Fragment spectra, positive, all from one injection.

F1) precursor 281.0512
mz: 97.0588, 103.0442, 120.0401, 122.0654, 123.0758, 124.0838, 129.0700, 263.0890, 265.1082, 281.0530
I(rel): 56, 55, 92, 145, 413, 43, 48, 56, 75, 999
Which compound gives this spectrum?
No formula scored well. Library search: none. RT = 5.9 min

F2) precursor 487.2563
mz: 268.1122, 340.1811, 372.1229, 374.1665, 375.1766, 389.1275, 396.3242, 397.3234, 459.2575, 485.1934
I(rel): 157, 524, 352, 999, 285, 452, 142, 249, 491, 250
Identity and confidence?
No formula scored well. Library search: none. RT = 12.4 min

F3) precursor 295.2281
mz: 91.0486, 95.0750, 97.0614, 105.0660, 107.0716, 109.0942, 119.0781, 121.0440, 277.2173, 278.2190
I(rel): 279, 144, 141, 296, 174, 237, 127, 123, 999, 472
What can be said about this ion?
Ion formula probably C18H31O3+. Much of the strong signal is not assigned to this ion. RT = 14.1 min

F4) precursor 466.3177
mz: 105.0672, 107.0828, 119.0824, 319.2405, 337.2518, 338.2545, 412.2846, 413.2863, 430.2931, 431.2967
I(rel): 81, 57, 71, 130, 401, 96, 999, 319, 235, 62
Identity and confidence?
Tentatively glycocholic acid, CC(CCC(=O)NCC(=O)O)C1CCC2C3C(O)CC4CC(O)CCC4(C)C3CC(O)C12C (C26H43NO6, [M+H]+). Likely class: Steroids and steroid derivatives. RT = 14.3 min.
Candidates for C26H43NO6 [M+H]+, with the chance of each: glycocholic acid, CC(CCC(=O)NCC(=O)O)C1CCC2C3C(O)CC4CC(O)CCC4(C)C3CC(O)C12C, p=52%; CC(CCC(=O)NCC(=O)O)C1CCC2C3(O)CCC4CC(O)CCC4(C)C3CC(O)C12C, p=12%; not listed, p=36%
Peaks: 319.2405 C24H31+; 337.2518 C24H33O+; 412.2846 C26H38NO3+ loss of 3 H2O; 430.2931 C26H40NO4+ loss of 2 H2O

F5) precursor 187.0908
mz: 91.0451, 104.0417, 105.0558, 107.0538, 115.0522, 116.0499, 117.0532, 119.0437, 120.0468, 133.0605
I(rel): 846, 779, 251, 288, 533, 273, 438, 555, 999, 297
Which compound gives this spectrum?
No formula scored well. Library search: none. RT = 10.4 min

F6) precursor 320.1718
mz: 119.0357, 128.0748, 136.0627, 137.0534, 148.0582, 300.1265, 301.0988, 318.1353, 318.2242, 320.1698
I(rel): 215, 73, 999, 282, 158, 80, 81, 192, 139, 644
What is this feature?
Ion formula probably C15H22N5O3+. RT = 8.8 min.
Candidates for C15H21N5O3 [M+H]+, with the chance of each: CC(C)=CCNc1ncnc2c1ncn2C1CC(O)C(CO)O1, p=15%; 5  -Deoxy-deoxyzeatin riboside, CC(C)=CCNc1ncnc2c1ncn2C1OC(C)C(O)C1O, p=4%; not listed, p=81%
Peaks: 119.0357 C5H3N4+; 136.0627 C5H6N5+; 320.1698 C15H22N5O3+ precursor

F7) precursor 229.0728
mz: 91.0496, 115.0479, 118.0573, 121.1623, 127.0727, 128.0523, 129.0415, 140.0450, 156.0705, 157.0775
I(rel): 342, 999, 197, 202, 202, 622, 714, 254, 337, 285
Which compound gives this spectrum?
No formula scored well. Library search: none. RT = 10.3 min

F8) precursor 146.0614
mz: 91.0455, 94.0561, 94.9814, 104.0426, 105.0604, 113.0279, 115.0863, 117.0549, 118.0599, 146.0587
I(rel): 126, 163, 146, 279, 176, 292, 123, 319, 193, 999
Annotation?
No formula scored well. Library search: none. RT = 5.1 min

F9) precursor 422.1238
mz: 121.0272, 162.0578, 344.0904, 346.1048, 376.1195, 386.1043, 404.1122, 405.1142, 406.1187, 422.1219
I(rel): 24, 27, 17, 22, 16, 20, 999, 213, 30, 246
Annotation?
Precursor loses H2O to 404.1122. Formula candidates: C18H25NNaO7S+ 0.48; C15H24N3O9S+ 0.18. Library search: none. RT = 9.2 min

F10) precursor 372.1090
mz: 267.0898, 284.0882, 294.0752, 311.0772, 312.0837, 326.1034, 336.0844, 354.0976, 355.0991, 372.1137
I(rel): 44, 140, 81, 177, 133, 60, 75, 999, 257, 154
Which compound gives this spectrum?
C19H18NO7+; most likely C19H17NO7 as [M+H]+. No structure assigned. RT = 8.2 min.
Peaks: 294.0752 C17H12NO4+ loss of C2H6O3; 311.0772 C17H13NO5+•; 326.1034 C18H16NO5+ loss of CH2O2; 354.0976 C19H16NO6+ loss of H2O

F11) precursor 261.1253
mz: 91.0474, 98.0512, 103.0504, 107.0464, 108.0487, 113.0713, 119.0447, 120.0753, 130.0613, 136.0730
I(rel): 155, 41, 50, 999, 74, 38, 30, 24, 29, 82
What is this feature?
[M+H]+ of C14H16N2O3; a weak lead is cyclo(tyrosyl-prolyl), O=C1NC(Cc2ccc(O)cc2)C(=O)N2CCCC12 or something close to it. A better scan would help confirm this. RT = 5.3 min.
Candidates for C14H16N2O3 [M+H]+, with the chance of each: cyclo(tyrosyl-prolyl), O=C1NC(Cc2ccc(O)cc2)C(=O)N2CCCC12, p=68%; O=C1NC2CCCN(C2=O)C1Cc1ccc(O)cc1, p=3%; not listed, p=29%
Peaks: 103.0504 C3H7N2O2+; 107.0464 C2H7N2O3+

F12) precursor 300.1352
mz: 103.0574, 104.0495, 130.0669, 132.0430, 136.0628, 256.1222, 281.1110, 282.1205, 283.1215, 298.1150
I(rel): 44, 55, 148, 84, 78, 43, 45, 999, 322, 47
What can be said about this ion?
Composition C16H18N3O3+; not identified further. A better scan would help confirm this. RT = 7.2 min

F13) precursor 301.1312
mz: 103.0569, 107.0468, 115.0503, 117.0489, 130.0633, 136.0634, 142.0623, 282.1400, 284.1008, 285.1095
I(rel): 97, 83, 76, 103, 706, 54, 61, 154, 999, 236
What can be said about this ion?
Ion formula probably C15H17N4O3+. A better scan would help confirm this. RT = 5.9 min

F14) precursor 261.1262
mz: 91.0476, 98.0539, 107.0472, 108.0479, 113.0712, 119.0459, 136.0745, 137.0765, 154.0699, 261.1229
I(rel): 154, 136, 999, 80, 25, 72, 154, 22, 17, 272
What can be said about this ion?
Composition C19H17O+; not identified further. Possibly formed in the source. Much of the strong signal is not assigned to this ion. RT = 5.6 min

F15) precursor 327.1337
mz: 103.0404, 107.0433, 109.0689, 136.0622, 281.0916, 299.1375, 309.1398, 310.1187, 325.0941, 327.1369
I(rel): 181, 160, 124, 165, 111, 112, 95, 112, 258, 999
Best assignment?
Precursor loses CO to 299.1375, C2H6O to 281.0916. No formula scored well. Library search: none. RT = 5.9 min

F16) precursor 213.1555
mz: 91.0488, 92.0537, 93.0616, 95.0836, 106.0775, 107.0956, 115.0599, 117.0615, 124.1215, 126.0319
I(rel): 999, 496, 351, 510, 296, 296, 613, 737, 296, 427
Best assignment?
No formula scored well. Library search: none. RT = 14.1 min

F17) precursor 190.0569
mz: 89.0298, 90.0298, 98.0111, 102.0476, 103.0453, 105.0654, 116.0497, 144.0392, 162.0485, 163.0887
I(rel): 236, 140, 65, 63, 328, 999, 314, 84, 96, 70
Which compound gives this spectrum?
Low-mass fragments fit 116.0497 C8H6N+. No formula scored well. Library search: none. RT = 5.4 min

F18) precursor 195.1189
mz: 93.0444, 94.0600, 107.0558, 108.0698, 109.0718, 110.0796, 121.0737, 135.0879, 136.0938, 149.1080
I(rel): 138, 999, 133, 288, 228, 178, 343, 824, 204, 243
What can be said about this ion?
No formula scored well. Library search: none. RT = 6.9 min

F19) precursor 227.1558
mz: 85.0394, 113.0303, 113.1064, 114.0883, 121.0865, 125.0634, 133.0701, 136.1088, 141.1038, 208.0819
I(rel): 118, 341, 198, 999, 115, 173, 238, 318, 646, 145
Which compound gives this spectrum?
Low-mass fragments fit 113.1064 C6H13N2+. No formula scored well. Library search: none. RT = 5.6 min

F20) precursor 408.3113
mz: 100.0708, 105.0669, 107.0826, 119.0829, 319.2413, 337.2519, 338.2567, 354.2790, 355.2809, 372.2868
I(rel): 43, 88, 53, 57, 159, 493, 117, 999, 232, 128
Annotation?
Ion formula probably C24H42NO4+. The call may need more than this one scan. RT = 14.4 min.
Candidates for C24H41NO4 [M+H]+, with the chance of each: CC(CCC(N)=O)C1CCC2C3C(O)CC4CC(O)CCC4(C)C3CC(O)C12C, p=26%; CC(CCC(=O)O)C1CCC2C3C(O)CC4CC(N)CCC4(C)C3CC(O)C12C, p=3%; not listed, p=71%
Peaks: 319.2413 C24H31+ loss of H11NO4; 337.2519 C24H33O+ loss of H9NO3; 354.2790 C24H36NO+ loss of 3 H2O

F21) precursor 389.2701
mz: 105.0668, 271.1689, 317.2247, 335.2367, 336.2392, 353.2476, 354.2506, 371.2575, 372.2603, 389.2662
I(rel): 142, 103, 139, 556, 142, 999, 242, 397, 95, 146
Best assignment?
C24H37O4+; most likely C24H36O4 as [M+H]+. No structure assigned. Likely class: Steroids and steroid derivatives. RT = 15.0 min.
Peaks: 271.1689 C18H23O2+; 317.2247 C24H29+ loss of H8O4; 335.2367 C24H31O+ loss of 3 H2O; 353.2476 C24H33O2+ loss of 2 H2O; 371.2575 C24H35O3+ loss of H2O; 389.2662 C24H37O4+ precursor

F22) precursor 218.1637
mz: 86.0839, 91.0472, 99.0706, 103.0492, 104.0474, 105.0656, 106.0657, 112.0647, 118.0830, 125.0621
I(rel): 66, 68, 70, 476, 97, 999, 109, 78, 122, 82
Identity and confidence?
No formula scored well. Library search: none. RT = 13.3 min

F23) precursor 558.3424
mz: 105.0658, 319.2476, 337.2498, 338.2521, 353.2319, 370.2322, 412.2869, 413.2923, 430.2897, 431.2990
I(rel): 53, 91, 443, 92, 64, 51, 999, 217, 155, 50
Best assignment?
Ion formula probably C32H48NO7+. RT = 16.0 min.
Peaks: 319.2476 C17H35O5+; 353.2319 C20H33O5+; 412.2869 C26H38NO3+; 430.2897 C30H38O2+•; 431.2990 C23H43O7+

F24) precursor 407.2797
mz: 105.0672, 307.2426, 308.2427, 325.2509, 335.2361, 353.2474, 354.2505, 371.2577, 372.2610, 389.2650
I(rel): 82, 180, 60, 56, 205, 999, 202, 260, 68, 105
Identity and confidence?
Ion formula probably C24H39O5+. Another ion of the same compound would help confirm this. RT = 15.1 min.
Peaks: 307.2426 C23H31+; 325.2509 C23H33O+ loss of CH6O4; 335.2361 C24H31O+ loss of H8O4; 353.2474 C24H33O2+ loss of 3 H2O; 371.2577 C24H35O3+ loss of 2 H2O

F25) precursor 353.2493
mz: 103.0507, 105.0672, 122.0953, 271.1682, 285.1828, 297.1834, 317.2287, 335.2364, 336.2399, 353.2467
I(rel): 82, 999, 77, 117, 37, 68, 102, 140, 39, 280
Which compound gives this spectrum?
Ion formula probably C24H33O2+. Much of the strong signal is not assigned to this ion. RT = 15.1 min

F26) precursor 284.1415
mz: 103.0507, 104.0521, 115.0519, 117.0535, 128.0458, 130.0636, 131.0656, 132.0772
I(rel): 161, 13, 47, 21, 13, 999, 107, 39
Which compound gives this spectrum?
Composition C16H18N3O2+; not identified further. A better scan would help confirm this. Much of the strong signal is not assigned to this ion. RT = 9.3 min

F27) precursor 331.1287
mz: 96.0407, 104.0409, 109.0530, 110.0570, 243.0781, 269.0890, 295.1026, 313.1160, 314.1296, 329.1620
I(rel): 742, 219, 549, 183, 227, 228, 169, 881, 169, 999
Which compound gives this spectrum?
No formula scored well. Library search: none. RT = 5.2 min

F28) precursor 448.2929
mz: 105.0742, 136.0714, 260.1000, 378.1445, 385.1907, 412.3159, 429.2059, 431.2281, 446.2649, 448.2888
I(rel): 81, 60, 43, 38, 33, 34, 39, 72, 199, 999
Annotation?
Precursor loses HCl to 412.3159. No formula scored well. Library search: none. RT = 13.7 min

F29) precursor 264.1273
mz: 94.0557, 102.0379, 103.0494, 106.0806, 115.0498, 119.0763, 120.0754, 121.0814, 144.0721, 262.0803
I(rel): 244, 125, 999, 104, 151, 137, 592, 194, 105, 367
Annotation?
No formula scored well. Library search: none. RT = 8.2 min

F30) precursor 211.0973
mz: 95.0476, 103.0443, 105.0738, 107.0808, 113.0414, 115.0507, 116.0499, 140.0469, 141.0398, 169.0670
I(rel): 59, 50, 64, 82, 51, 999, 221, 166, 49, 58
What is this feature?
Low-mass fragments fit 116.0499 C8H6N+. No formula scored well. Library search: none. RT = 16.1 min

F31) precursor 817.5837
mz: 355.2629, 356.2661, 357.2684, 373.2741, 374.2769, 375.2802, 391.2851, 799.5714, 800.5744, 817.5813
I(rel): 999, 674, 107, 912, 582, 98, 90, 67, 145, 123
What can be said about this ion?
Composition C48H81O10+; not identified further. A better scan would help confirm this. RT = 16.5 min.
Peaks: 355.2629 C24H35O2+; 373.2741 C24H37O3+; 391.2851 C24H39O4+; 799.5714 C48H79O9+ loss of H2O; 817.5813 C48H81O10+ precursor

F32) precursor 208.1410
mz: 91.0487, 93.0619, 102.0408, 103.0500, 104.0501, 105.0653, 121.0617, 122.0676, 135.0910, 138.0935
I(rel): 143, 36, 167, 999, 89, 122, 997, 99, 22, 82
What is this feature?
Low-mass fragments fit 105.0653 C3H9N2O2+, 103.0500 C3H7N2O2+. Formula candidates: C6H18N5O3+ 0.35. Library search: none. RT = 11.3 min

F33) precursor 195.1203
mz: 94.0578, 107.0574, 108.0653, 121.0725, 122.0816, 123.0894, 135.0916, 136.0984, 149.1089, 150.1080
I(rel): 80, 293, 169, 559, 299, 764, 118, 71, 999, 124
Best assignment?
Low-mass fragments fit 122.0816 C4H12NO3+. No formula scored well. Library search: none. RT = 7.5 min

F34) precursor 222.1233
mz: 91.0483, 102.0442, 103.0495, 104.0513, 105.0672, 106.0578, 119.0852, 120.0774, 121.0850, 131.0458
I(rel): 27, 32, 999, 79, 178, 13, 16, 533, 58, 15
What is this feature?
Formula candidates: C11H16N3O2+ 0.67. If C11H16N3O2+: fragment formulas: 120.0774 C3H10N3O2+, 103.0495 C3H7N2O2+. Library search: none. RT = 10.3 min

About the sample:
Source: Niallia circulans
Mass spectrometer: micrOTOF-Q II
Preparation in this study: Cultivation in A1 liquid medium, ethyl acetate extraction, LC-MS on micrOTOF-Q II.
Extract: ethyl acetate
Medium: A1 liquid medium
Material: culture extract
Study: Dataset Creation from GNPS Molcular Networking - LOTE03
